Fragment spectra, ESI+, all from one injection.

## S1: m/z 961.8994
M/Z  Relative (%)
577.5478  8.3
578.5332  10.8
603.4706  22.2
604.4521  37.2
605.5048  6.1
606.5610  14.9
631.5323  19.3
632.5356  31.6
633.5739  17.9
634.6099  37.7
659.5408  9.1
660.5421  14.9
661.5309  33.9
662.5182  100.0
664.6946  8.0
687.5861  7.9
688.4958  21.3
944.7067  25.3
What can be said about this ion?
Ion formula probably C61H118NO6+. The selected precursor is its M+1 isotope peak. Eluted at 27.3 min.

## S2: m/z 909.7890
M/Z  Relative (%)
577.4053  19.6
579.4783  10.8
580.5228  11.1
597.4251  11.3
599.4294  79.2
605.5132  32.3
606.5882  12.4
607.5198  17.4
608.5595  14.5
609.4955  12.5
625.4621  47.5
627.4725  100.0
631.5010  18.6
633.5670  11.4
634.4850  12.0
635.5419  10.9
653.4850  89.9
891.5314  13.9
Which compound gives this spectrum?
Ion formula probably C59H105O6+. This ion alone may not settle the call. Much of the strong signal is not assigned to this ion. Eluted at 25.1 min.

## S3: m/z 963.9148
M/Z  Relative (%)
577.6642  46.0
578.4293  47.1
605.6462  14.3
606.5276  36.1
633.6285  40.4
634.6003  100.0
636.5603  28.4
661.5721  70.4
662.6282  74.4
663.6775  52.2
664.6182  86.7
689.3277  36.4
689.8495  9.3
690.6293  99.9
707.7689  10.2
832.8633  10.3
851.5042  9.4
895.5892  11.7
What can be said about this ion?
Ion formula probably C61H120NO6+. The selected precursor is its M+1 isotope peak. Eluted at 27.6 min.

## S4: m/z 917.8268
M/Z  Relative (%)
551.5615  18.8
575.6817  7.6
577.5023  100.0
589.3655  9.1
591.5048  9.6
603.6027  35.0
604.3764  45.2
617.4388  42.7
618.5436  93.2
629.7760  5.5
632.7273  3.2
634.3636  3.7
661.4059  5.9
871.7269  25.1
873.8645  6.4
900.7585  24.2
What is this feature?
Ion formula probably C57H109N2O6+. This ion alone may not settle the call. Eluted at 24.3 min.
Peak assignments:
  591.5048 C36H67N2O4+
  603.6027 C41H79O2+
  618.5436 C39H72NO4+

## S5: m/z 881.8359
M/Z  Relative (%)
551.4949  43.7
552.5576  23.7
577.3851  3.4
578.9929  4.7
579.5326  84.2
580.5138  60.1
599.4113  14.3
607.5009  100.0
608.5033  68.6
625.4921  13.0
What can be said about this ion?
Ion formula probably C55H110NO6+. The selected precursor is its M+1 isotope peak. Eluted at 26.4 min.

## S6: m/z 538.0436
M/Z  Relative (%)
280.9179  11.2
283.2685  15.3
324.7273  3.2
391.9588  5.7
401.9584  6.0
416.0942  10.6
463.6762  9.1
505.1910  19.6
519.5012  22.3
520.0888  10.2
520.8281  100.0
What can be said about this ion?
Likely inorganic or metal-containing ion. Eluted at 34.5 min.

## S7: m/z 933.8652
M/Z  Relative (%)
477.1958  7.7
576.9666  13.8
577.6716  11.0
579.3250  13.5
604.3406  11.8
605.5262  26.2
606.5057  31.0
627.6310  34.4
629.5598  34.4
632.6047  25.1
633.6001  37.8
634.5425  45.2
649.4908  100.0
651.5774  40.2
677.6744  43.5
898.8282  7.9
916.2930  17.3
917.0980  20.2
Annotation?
Ion formula probably C58H113N2O6+. This ion alone may not settle the call. Eluted at 25.0 min.
Peak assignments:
  605.5262 C37H69N2O4+
  606.5057 C37H68NO5+
  627.6310 C40H83O4+
  634.5425 C39H72NO5+
  677.6744 C45H89O3+
  898.8282 C58H108NO5+ (loss of H2O + NH3)

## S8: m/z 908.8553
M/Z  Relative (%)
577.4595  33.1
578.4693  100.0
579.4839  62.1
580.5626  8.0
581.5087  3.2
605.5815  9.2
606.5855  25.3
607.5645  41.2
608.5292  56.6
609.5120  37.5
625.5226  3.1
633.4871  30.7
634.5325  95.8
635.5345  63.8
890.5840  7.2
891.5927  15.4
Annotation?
Ion formula probably C57H114NO6+. Much of the strong signal is not assigned to this ion. Eluted at 26.2 min.

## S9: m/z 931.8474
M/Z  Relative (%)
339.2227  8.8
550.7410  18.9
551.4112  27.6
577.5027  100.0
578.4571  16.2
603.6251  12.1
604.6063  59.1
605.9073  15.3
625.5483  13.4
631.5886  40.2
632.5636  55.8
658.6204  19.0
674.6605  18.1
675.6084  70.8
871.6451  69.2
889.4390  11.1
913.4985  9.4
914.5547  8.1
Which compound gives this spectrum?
Ion formula probably C59H112NO6+. The selected precursor is its M+1 isotope peak. Eluted at 24.5 min.

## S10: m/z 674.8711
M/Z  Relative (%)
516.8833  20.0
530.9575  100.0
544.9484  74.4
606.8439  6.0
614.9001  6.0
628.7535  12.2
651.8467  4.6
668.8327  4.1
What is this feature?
Likely inorganic or metal-containing ion. Eluted at 31.6 min.

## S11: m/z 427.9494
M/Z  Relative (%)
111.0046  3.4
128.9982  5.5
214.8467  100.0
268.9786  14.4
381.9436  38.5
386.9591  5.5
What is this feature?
Likely inorganic or metal-containing ion. Eluted at 31.6 min.

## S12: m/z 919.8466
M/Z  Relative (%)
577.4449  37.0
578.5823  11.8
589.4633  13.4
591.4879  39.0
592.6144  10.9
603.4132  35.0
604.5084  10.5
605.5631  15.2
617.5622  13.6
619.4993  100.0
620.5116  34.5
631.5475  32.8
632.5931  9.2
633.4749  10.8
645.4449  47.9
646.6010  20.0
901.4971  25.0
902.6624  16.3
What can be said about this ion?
Ion formula probably C57H111N2O6+. This ion alone may not settle the call. Much of the strong signal is not assigned to this ion. Eluted at 25.7 min.

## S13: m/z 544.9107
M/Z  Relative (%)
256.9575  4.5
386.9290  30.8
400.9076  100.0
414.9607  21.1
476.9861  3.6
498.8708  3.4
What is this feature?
Likely inorganic or metal-containing ion. Eluted at 31.5 min.

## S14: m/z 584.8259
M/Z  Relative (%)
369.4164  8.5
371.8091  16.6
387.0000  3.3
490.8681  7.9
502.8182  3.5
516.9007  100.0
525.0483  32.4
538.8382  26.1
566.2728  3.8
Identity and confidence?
Likely inorganic or metal-containing ion. Eluted at 32.0 min.

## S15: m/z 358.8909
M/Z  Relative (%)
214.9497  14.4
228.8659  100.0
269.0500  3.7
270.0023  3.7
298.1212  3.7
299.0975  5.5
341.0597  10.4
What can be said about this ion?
Likely inorganic or metal-containing ion. Eluted at 31.8 min.

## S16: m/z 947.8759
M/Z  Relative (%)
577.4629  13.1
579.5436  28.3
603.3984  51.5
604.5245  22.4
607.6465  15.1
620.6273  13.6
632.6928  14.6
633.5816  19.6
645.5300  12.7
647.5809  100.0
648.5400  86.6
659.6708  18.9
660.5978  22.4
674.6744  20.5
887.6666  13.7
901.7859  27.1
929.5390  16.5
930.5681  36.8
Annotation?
Ion formula probably C59H115N2O6+. This ion alone may not settle the call. Eluted at 26.2 min.
Peak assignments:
  579.5436 C36H71N2O3+
  604.5245 C38H70NO4+
  607.6465 C40H83N2O+
  659.6708 C45H87O2+
  660.5978 C42H78NO4+
  674.6744 C45H88NO2+

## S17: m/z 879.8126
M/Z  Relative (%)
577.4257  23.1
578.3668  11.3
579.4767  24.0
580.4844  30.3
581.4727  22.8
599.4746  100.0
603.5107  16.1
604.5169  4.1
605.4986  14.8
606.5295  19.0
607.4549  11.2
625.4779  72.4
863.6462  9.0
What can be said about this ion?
Ion formula probably C54H107N2O6+. This ion alone may not settle the call. Much of the strong signal is not assigned to this ion. Eluted at 24.3 min.

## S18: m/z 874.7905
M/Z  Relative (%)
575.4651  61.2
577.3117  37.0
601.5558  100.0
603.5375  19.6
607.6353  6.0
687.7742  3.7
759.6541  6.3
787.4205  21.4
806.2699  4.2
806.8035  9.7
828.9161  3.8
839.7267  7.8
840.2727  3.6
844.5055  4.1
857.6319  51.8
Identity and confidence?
Likely formula C55H100O6 ([M+NH4]+, ion C55H104NO6+). Eluted at 28.4 min.
Peak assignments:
  575.4651 C36H63O5+
  601.5558 C40H73O3+
  603.5375 C39H71O4+
  607.6353 C41H83O2+
  759.6541 C48H87O6+

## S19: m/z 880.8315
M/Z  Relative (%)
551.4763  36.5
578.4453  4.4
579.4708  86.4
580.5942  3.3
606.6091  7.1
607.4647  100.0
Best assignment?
Ion formula probably C55H110NO6+. Much of the strong signal is not assigned to this ion. Eluted at 26.4 min.

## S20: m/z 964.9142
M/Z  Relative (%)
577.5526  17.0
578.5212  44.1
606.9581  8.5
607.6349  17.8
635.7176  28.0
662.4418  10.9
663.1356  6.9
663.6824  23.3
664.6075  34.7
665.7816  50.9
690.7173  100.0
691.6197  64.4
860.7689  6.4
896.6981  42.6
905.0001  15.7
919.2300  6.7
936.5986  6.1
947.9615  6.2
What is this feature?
Ion formula probably C61H120NO6+. The selected precursor is its M+2 isotope peak. Eluted at 28.5 min.

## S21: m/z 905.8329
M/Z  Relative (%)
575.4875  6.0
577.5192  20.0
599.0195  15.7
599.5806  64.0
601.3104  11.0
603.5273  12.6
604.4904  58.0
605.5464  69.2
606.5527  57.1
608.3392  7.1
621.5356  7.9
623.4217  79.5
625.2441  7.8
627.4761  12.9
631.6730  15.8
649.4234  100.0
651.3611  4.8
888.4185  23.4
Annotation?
Ion formula probably C57H110NO6+. The selected precursor is its M+1 isotope peak. Eluted at 23.9 min.

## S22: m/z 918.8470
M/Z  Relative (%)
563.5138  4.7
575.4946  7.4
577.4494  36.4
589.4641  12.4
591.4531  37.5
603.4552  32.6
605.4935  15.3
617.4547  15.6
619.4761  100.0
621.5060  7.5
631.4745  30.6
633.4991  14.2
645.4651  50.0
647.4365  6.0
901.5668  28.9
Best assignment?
Ion formula probably C58H112NO6+. Much of the strong signal is not assigned to this ion. Eluted at 25.8 min.

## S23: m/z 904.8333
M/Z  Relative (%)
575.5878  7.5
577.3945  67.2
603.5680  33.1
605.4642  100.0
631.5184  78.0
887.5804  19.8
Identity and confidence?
Ion formula probably C57H110NO6+. Much of the strong signal is not assigned to this ion. Eluted at 25.9 min.

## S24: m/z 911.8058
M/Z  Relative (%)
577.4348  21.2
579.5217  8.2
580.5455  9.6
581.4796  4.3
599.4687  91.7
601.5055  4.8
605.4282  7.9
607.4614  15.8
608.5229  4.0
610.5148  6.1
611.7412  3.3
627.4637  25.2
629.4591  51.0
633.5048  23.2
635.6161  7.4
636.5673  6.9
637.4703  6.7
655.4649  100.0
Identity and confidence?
Ion formula probably C59H107O6+. This ion alone may not settle the call. Much of the strong signal is not assigned to this ion. Eluted at 26.3 min.

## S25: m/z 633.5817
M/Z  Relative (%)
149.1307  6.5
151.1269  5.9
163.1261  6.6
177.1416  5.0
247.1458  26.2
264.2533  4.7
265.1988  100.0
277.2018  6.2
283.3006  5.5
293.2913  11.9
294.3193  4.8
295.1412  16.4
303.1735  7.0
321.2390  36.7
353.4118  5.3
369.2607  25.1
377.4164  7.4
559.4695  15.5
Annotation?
Ion formula probably C41H77O4+. Much of the strong signal is not assigned to this ion. Eluted at 26.2 min.

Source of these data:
Organism or sample type: Mus musculus
MS platform: LTQ-FT Thermo Scientific
Material: hepatocyte lipid droplets
Genotype: wild type
Treatment: fed high-fat diet
Method: TG positive mode LC-MS, LTQ ion trap
Title: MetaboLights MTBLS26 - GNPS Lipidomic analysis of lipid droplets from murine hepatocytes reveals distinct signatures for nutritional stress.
